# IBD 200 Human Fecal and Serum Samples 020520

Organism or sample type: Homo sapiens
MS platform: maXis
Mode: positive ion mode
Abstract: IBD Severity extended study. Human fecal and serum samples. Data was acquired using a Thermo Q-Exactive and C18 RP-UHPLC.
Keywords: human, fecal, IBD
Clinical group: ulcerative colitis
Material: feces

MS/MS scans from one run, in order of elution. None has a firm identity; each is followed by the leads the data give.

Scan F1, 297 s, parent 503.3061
strong (>30%): 133.083 89.057 [C4H9O2+] 124.078 177.108 102.065
medium (5-30%): 144.074 137.059 [C8H9O2+] 188.101 166.087 196.081 221.136 [C10H21O5+] 403.201 58.041 73.026 [C3H5O2+] 405.202 159.097 117.089 [C6H13O2+] 212.129 80.052 233.071 168.104 469.253
Call: [M+H]+ of C22H46O12, probably undecaethylene glycol, OCCOCCOCCOCCOCCOCCOCCOCCOCCOCCOCCO. Likely class: Organooxygen compounds. Confidence 0.84.
Structure candidates for C22H46O12 [M+H]+, most likely first: undecaethylene glycol, OCCOCCOCCOCCOCCOCCOCCOCCOCCOCCOCCO: 0.84; not listed: 0.16

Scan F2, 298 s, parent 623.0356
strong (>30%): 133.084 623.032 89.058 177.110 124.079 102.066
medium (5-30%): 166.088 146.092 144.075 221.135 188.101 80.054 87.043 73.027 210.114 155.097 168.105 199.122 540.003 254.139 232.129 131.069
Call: Fragments with one fitting formula: 89.058 C4H9O2+, 87.043 C4H7O2+, 73.027 C3H5O2+. Possible markers: 89.058 (polyethylene glycol unit). No formula scored well. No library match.

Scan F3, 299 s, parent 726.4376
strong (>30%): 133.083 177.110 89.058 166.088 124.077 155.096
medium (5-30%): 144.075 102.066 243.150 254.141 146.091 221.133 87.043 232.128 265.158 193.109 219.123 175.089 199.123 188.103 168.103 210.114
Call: Fragments with one fitting formula: 89.058 C4H9O2+, 87.043 C4H7O2+. Possible markers: 89.058 (polyethylene glycol unit). No formula scored well. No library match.

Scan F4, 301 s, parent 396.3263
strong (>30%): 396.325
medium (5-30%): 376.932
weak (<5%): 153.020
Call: Best ion formula, uncertain: C27H42NO+. A better scan would help confirm this.

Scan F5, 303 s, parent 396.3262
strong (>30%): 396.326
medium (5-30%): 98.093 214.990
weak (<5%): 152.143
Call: Best ion formula, uncertain: C27H42NO+. A better scan would help confirm this.

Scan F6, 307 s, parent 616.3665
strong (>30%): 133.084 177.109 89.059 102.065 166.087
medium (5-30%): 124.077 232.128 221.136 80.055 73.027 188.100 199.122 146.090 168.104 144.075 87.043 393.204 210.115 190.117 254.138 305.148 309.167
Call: Fragments with one fitting formula: 89.059 C4H9O2+, 87.043 C4H7O2+, 73.027 C3H5O2+. Possible markers: 89.059 (polyethylene glycol unit). No formula scored well. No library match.

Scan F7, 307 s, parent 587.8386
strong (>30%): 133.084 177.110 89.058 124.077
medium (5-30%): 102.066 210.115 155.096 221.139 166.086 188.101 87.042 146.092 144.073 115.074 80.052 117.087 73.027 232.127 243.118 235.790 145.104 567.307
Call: Fragments with one fitting formula: 89.058 C4H9O2+, 87.042 C4H7O2+, 73.027 C3H5O2+. Possible markers: 89.058 (polyethylene glycol unit). No formula scored well. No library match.

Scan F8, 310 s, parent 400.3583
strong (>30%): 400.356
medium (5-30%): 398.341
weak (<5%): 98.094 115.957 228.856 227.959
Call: Best ion formula, uncertain: C27H46NO+. A better scan would help confirm this.

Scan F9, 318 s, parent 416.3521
strong (>30%): 416.351 [C27H46NO2+ precursor]
medium (5-30%): 161.131 [C12H17+] 398.338 [C27H44NO+ loss of H2O] 273.218 [C19H29O+] 147.116 [C11H15+] 114.087 255.210 [C19H27+] 274.227 105.067 399.340 157.101 340.969 125.113 133.096 162.141
Call: [M+H]+ of C27H45NO2, probably Tomatidine, CC1CCC2(NC1)OC1CC3C4CCC5CC(O)CCC5(C)C4CCC3(C)C1C2C. Likely class: Steroids and steroid derivatives. Confidence 0.86.
Structure candidates for C27H45NO2 [M+H]+, most likely first: Tomatidine, CC1CCC2(NC1)OC1CC3C4CCC5CC(O)CCC5(C)C4CCC3(C)C1C2C: 0.86; not listed: 0.14

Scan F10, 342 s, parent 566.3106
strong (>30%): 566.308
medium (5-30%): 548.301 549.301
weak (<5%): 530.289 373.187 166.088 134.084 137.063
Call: Composition C31H45NNaO7+; not identified further. Another ion of the same compound would help confirm this.

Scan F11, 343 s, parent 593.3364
strong (>30%): 180.099 [C10H14NO2+] 303.169
medium (5-30%): 181.105 89.057 304.168 [C21H22NO+] 124.077 468.247 343.162 469.254 [C28H37O6+] 344.172 [C22H22N3O+]
Call: Tentatively Urobilinogen, CCC1=C(C)C(Cc2[nH]c(Cc3[nH]c(CC4NC(=O)C(C)=C4CC)c(C)c3CCC(=O)O)c(CCC(=O)O)c2C)NC1=O (C33H44N4O6, [M+H]+). Confidence 0.64.
Structure candidates for C33H44N4O6 [M+H]+, most likely first: Urobilinogen, CCC1=C(C)C(Cc2[nH]c(Cc3[nH]c(CC4NC(=O)C(C)=C4CC)c(C)c3CCC(=O)O)c(CCC(=O)O)c2C)NC1=O: 0.64; CCC1=C(C)C(Cc2[nH]c(Cc3[nH]c(CC4NC(=O)C(CC)=C4C)c(C)c3CCC(=O)O)c(CCC(=O)O)c2C)NC1=O: 0.06; not listed: 0.30

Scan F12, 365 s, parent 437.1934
strong (>30%): 437.192 [C24H30NaO6+ precursor]
medium (5-30%): 189.162 [C14H21+] 95.083 303.114 272.992 147.114
Call: Best ion formula, uncertain: C24H30NaO6+. A better scan would help confirm this. Confidence 0.88.

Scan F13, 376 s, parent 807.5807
strong (>30%): 415.280
medium (5-30%): 433.290 416.279 473.241 [C25H38NaO7+]
Call: Best ion formula, uncertain: C48H80NaO8+. A better scan would help confirm this. Confidence 0.69.
Structure candidates for C24H40O4 [2M+Na]+, most likely first: ChenoDeoxyCholic acid, CC(CCC(=O)O)C1CCC2C3C(O)CC4CC(O)CCC4(C)C3CCC12C: 0.08; Hyodeoxycholic acid, CC(CCC(=O)O)C1CCC2C3CC(O)C4CC(O)CCC4(C)C3CCC12C: 0.06; CC(CCC(=O)O)C1CCC2C3CCC4CC(O)CCC4(C)C3C(O)CC12C: 0.04; not listed: 0.82

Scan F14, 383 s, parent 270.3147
strong (>30%): 270.313 [C18H40N+ precursor] 186.220 [C12H28N+ loss of C6H12]
medium (5-30%): 184.202 [C12H26N+ loss of C6H14]
Call: Composition C18H40N+; not identified further. Likely class: Organonitrogen compounds. Confidence 1.00.
Structure candidates, most likely first: dihexyl-methyl-pentylazanium, CCCCCC[N+](C)(CCCCC)CCCCCC as [M]+: 0.09; N,N-dihexylhexan-1-amine, CCCCCCN(CCCCCC)CCCCCC as [M+H]+: 0.05; not listed: 0.86

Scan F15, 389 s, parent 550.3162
strong (>30%): 550.313 [C31H45NNaO6+ precursor]
medium (5-30%): 532.303 [C31H43NNaO5+ loss of H2O] 533.308
weak (<5%): 548.262 514.293 492.307 534.306 493.313 397.272
Call: Likely formula C31H45NO6 ([M+Na]+, ion C31H45NNaO6+). Confidence 0.74.
Structure candidates for C31H45NO6 [M+Na]+, most likely first: CC(CCC(=O)Nc1ccc(O)c(C(=O)O)c1)C1CCC2C3CCC4CC(O)CCC4(C)C3CC(O)C12C (in silico): 0.14; not listed: 0.86

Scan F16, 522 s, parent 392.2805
strong (>30%): 136.037 [C7H6NO2+] 392.276 [C23H38NO4+ precursor]
medium (5-30%): 108.043 [C6H6NO+] 154.048 [C7H8NO3+] 69.070 [C5H9+] 138.051 137.041 110.058 [C6H8NO+] 95.084 [C7H11+] 374.270 81.067 85.098 [C6H13+] 109.046 164.033 [C8H6NO3+]
weak (<5%): 80.047 [C5H6N+]
Call: Likely 5-(hexadecanoylamino)-2-hydroxybenzoic acid, CCCCCCCCCCCCCCCC(=O)Nc1ccc(O)c(C(=O)O)c1 or a close isomer (C23H37NO4, [M+H]+). Likely class: Benzene and substituted derivatives. Confidence 0.73.
Structure candidates for C23H37NO4 [M+H]+, most likely first: 5-(hexadecanoylamino)-2-hydroxybenzoic acid, CCCCCCCCCCCCCCCC(=O)Nc1ccc(O)c(C(=O)O)c1: 0.73; not listed: 0.27

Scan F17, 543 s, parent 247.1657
strong (>30%): 124.085
medium (5-30%): 107.057 [C6H7N2+] 148.082 83.057 149.091
Call: Best ion formula, uncertain: C12H19N6+. Confidence 0.74.

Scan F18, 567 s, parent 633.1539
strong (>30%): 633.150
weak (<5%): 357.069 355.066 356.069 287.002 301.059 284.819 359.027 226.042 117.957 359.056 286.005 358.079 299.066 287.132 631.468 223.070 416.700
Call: Likely siloxane background ion. A better scan would help confirm this. Confidence 0.86.

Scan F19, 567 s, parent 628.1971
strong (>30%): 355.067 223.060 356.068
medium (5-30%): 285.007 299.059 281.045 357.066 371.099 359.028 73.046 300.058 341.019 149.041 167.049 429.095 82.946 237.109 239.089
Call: Likely siloxane background ion. Confidence 0.95.

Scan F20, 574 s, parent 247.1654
strong (>30%): 124.084
medium (5-30%): 107.059 [C6H7N2+] 148.084 [C8H10N3+ loss of C4H9N3] 66.034 [C4H4N+]
weak (<5%): 165.109 83.060 [C4H7N2+]
Call: Best ion formula, uncertain: C12H19N6+. Confidence 0.74.

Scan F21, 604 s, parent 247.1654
strong (>30%): 124.084
medium (5-30%): 107.058 [C6H7N2+] 148.086 [C8H10N3+ loss of C4H9N3] 165.113 [C8H13N4+ loss of C4H6N2]
weak (<5%): 117.958 83.060 [C4H7N2+]
Call: Best ion formula, uncertain: C12H19N6+. Confidence 0.74.

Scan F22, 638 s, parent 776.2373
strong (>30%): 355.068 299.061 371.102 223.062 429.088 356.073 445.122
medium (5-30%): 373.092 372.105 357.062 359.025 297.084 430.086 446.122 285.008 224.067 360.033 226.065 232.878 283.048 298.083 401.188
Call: Likely siloxane background ion. Confidence 0.95.
